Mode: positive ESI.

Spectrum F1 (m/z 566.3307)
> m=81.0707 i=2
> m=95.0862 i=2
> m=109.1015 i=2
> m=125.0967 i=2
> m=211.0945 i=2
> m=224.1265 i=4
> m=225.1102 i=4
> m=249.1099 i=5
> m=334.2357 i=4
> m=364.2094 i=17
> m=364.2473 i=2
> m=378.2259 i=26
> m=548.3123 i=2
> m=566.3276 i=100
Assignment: Small ions: 125.0967 C8H13O+, 109.1015 C8H13+, 95.0862 C7H11+, 81.0707 C6H9+. Retention time: 520 s.

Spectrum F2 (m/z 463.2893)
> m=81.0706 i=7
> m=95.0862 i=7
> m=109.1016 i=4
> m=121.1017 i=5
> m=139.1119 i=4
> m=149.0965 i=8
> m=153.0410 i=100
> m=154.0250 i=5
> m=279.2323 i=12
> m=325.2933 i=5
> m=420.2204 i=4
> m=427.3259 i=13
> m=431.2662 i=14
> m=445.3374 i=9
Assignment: Ion formula probably C24H39N4O5+. (p = 0.51). Retention time: 528 s.

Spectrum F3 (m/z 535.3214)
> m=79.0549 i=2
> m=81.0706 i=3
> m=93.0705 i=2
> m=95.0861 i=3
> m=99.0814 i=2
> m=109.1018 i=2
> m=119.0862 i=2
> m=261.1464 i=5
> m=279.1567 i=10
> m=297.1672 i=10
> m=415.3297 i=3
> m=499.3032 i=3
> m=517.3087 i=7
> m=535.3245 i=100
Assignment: Small ions: 119.0862 C9H11+, 95.0861 C7H11+, 93.0705 C7H9+, 81.0706 C6H9+, 79.0549 C6H7+. Retention time: 507 s.

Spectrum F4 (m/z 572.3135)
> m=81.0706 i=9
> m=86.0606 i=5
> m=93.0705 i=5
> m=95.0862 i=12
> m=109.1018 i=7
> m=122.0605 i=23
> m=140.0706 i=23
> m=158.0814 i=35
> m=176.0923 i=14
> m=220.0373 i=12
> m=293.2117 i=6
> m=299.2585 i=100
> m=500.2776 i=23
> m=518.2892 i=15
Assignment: Small ions: 122.0605 C7H8NO+, 109.1018 C8H13+, 95.0862 C7H11+, 93.0705 C7H9+, 81.0706 C6H9+. Retention time: 529 s.

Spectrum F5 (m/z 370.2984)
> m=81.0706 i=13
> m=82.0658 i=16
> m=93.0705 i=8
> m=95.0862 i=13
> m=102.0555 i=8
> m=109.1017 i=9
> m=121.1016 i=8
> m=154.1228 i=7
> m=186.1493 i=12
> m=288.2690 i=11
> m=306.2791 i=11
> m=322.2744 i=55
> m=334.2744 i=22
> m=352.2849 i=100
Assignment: Ion formula probably C21H40NO4+. (p = 0.79). Retention time: 515 s.

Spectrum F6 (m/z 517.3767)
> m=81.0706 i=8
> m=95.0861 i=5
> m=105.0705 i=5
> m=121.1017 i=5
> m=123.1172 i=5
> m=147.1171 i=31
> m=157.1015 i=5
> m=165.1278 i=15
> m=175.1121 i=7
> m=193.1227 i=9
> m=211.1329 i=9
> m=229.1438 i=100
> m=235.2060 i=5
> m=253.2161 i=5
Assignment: Likely formula C28H52O8 ([M+H]+, ion C28H53O8+). (p = 0.81). Retention time: 514 s.

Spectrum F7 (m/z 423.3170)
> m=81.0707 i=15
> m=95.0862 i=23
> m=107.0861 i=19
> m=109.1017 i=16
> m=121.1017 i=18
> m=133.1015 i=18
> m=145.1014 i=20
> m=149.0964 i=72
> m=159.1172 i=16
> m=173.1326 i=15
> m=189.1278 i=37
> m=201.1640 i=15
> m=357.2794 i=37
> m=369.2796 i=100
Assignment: Small ions: 145.1014 C11H13+, 133.1015 C10H13+, 121.1017 C9H13+, 107.0861 C8H11+, 95.0862 C7H11+. Retention time: 534 s.

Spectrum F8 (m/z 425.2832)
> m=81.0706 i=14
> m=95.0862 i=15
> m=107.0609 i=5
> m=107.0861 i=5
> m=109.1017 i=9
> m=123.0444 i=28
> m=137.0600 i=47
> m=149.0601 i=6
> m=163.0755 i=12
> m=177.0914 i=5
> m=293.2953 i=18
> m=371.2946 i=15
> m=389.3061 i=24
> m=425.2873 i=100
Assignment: Mass differences fit HCl to 389.3061. Small ions: 123.0444 C7H7O2+, 109.1017 C8H13+, 107.0609 C6H7N2+, 95.0862 C7H11+, 81.0706 C6H9+. Retention time: 532 s.

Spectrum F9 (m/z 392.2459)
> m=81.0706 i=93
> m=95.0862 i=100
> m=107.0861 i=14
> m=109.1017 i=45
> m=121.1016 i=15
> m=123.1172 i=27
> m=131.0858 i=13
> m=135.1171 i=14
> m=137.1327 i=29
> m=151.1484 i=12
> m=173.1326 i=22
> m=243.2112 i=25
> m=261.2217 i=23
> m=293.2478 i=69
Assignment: Likely formula C19H34O5S ([M+NH4]+, ion C19H38NO5S+). (p = 0.75). Retention time: 511 s.

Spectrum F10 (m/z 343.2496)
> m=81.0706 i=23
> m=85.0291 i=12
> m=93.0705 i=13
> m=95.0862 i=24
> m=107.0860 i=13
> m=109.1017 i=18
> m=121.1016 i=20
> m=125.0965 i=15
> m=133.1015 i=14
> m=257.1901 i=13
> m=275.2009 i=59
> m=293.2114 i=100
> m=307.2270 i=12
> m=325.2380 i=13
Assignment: Likely formula C19H34O5 ([M+H]+, ion C19H35O5+). (p = 0.88). Retention time: 516 s.
Structure candidates for C19H34O5 [M+H]+, most likely first: 13-Hydroxy-9-methoxy-10-oxo-11-octadecenoic acid, CCCCCC(O)C=CC(=O)C(CCCCCCCC(=O)O)OC, p=9% | other, p=91%

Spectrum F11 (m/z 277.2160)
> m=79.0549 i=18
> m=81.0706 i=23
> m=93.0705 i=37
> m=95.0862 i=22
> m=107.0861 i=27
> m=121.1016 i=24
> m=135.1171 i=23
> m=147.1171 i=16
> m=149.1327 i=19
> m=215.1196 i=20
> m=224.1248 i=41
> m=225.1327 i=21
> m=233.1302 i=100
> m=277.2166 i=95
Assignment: Ion formula C18H29O2+; adduct and structure open. (p = 1.00). Retention time: 521 s.

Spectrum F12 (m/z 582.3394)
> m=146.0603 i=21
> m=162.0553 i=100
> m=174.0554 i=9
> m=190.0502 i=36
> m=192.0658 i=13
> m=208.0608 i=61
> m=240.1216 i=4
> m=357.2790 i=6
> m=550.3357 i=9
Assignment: Likely formula C34H47NO7 ([M+H]+, ion C34H48NO7+). Likely class: Steroids and steroid derivatives. A better scan would help confirm this. (p = 0.88). Retention time: 511 s.
Structure candidates for C34H47NO7 [M+H]+, most likely first: CC(CCC(=O)O)C1CCC2C3C(O)CC4CC(OC(=O)CC5C(=O)Nc6ccccc65)CCC4(C)C3CC(O)C12C (in silico), p=13% | other, p=87%

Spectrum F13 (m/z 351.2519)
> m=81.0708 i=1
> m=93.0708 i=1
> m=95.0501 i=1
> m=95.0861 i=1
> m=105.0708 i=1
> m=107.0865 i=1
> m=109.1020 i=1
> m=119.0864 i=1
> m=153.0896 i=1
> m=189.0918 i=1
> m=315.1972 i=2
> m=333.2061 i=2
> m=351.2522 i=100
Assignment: Ion formula probably C21H35O4+. A better scan would help confirm this. (p = 0.89). Retention time: 513 s.

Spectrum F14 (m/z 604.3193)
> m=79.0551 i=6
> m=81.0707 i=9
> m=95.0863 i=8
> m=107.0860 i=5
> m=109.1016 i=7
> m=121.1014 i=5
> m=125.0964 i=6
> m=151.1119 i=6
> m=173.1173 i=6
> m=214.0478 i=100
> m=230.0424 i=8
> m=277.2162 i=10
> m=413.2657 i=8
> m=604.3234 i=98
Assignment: Small ions: 121.1014 C9H13+, 109.1016 C8H13+, 95.0863 C7H11+, 81.0707 C6H9+, 79.0551 C6H7+. Retention time: 509 s.

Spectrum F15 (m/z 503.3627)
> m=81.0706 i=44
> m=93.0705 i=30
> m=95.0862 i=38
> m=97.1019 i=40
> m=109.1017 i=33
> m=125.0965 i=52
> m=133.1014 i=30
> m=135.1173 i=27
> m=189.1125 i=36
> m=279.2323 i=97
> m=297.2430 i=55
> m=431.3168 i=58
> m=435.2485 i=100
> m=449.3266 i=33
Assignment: Small ions: 125.0965 C8H13O+, 109.1017 C8H13+, 97.1019 C7H13+, 95.0862 C7H11+, 81.0706 C6H9+. Retention time: 522 s.

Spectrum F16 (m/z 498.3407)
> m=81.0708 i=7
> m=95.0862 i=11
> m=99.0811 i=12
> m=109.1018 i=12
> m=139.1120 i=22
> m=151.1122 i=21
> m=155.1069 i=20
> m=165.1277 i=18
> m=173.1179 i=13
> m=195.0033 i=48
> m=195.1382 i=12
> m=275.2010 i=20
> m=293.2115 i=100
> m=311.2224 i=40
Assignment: Ion formula probably C27H48NO7+. (p = 0.89). Retention time: 520 s.

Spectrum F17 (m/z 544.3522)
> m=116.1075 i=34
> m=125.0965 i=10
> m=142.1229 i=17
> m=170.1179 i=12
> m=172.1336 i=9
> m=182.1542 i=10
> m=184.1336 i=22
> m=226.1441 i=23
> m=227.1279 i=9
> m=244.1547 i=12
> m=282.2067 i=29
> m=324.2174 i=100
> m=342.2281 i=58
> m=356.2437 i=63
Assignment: Likely formula C28H49NO9 ([M+H]+, ion C28H50NO9+). (p = 0.76). Retention time: 519 s.

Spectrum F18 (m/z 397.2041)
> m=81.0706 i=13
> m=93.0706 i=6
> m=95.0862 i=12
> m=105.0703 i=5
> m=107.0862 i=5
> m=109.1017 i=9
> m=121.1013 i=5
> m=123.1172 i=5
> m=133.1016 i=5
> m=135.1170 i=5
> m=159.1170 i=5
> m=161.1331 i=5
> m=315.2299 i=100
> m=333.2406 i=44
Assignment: Small ions: 109.1017 C8H13+, 107.0862 C8H11+, 95.0862 C7H11+, 93.0706 C7H9+, 81.0706 C6H9+. Retention time: 506 s.

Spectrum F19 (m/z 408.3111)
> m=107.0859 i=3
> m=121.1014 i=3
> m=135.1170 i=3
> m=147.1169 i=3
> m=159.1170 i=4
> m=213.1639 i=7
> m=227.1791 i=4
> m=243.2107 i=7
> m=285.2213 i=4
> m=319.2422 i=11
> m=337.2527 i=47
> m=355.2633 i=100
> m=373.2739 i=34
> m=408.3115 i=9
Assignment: Mass differences fit H2O + NH3 to 373.2739. Tentatively 7alpha-hydroxy-3-oxo-5beta-cholan-24-oate, CC(CCC(=O)O)C1CCC2C3C(O)CC4CC(=O)CCC4(C)C3CCC12C or a related isomer (C24H38O4, [M+NH4]+). Likely class: Steroids and steroid derivatives. (p = 0.68). Retention time: 520 s.
Structure candidates for C24H38O4 [M+NH4]+, most likely first: Apocholic acid, CC(CCC(=O)O)C1CCC2=C3CCC4CC(O)CCC4(C)C3CC(O)C21C, p=30% | 7alpha-hydroxy-3-oxo-5beta-cholan-24-oate, CC(CCC(=O)O)C1CCC2C3C(O)CC4CC(=O)CCC4(C)C3CCC12C, p=12% | other, p=58%

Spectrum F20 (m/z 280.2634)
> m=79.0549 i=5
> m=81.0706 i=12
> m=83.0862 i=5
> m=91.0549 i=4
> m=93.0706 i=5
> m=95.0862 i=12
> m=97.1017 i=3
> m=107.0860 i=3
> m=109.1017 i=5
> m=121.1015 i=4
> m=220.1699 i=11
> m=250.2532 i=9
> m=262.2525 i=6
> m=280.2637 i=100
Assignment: Mass differences fit H2O to 262.2525, CH2O to 250.2532. A weak lead: SPB 18:2;O2, C18H35NO2, [M+H-H2O]+. (p = 0.60). Retention time: 506 s.

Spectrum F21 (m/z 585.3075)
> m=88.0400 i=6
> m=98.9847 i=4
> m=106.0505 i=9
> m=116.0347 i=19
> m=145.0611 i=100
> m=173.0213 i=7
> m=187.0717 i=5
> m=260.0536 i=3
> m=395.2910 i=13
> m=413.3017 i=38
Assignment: Small ions: 145.0611 C5H9N2O3+, 116.0347 C4H6NO3+, 106.0505 C3H8NO3+, 88.0400 C3H6NO2+. Retention time: 525 s.

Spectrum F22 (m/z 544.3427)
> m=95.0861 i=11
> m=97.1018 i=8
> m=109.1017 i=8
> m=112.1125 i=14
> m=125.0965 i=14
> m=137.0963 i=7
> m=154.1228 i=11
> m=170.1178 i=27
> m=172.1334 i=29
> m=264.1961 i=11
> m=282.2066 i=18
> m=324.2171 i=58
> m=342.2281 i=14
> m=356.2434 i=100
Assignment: Small ions: 125.0965 C8H13O+, 112.1125 C7H14N+, 109.1017 C8H13+, 97.1018 C7H13+, 95.0861 C7H11+. Candidate ion formulas, none certain: C28H51NO7P+ 0.14. Retention time: 521 s.

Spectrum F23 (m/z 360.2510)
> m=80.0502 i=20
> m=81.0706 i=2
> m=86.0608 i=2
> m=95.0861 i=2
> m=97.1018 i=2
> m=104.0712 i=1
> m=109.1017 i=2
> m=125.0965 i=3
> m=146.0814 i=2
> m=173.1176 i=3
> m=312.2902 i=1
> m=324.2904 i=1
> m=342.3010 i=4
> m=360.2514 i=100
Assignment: A weak lead: NAE 18:3;O, C20H35NO3, [M+Na]+. This ion alone may not settle the call. (p = 0.62). Retention time: 527 s.

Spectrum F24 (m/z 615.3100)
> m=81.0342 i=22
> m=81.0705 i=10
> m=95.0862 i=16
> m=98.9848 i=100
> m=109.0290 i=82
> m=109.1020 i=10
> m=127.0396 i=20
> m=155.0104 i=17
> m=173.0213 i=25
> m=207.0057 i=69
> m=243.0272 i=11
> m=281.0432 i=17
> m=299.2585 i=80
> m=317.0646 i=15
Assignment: Small ions: 127.0396 C6H7O3+, 109.0290 C6H5O2+, 95.0862 C7H11+, 81.0705 C6H9+, 81.0342 C5H5O+. Retention time: 532 s.

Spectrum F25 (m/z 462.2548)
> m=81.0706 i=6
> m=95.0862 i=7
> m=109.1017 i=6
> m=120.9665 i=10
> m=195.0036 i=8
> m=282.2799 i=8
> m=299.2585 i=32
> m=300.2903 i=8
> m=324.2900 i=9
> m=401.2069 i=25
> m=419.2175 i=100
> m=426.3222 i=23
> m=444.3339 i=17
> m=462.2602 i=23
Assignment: Small ions: 109.1017 C8H13+, 95.0862 C7H11+, 81.0706 C6H9+. Retention time: 524 s.

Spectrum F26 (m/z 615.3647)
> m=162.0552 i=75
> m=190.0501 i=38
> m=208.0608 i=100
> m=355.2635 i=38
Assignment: Ion formula probably C34H51N2O8+. Likely class: Steroids and steroid derivatives. (p = 0.65). Retention time: 509 s.

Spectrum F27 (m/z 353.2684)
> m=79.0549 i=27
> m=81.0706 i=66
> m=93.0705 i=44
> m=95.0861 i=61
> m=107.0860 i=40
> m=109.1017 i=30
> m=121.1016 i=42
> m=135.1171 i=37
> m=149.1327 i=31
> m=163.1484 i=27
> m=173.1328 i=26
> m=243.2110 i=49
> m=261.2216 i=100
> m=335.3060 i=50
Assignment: A weak lead: MG 18:3, C21H36O4, [M+H]+. (p = 0.56). Retention time: 531 s.

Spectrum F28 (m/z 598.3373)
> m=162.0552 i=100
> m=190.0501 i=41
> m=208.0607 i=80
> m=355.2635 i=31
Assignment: Candidate ion formulas, none certain: C34H48NO8+ 0.71; C27H53NO11P+ 0.21. Retention time: 508 s.

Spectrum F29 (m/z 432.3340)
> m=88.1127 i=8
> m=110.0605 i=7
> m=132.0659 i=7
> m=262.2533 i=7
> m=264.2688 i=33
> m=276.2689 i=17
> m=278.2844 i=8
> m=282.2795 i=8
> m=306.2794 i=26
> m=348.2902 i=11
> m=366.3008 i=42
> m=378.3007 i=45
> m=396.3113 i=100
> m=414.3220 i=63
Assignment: Likely formula C23H45NO6 ([M+H]+, ion C23H46NO6+). (p = 0.78). Retention time: 508 s.

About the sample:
Organism: Mus musculus
Acquired on: Q Exactive
Study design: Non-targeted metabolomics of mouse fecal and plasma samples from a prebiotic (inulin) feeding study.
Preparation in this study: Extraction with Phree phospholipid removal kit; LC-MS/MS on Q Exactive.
Extract: Phree phospholipid removal kit
Treatment: inulin prebiotic
Material: feces
Project: Plasma and Fecal Samples
Keywords: metabolomics, plasma
